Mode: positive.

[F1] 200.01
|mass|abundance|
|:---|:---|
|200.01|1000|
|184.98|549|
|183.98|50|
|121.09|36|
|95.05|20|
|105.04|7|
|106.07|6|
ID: Likely formula C8H10BrN ([M+H]+, ion C8H11BrN+). Confidence 0.88.
Candidates for C8H10BrN [M+H]+, with the chance of each: 0.16 3-Bromo-N,N-dimethylaniline, CN(C)c1cccc(Br)c1 | 0.08 4-bromo-N,N-dimethylaniline, CN(C)c1ccc(Br)cc1 | 0.76 other
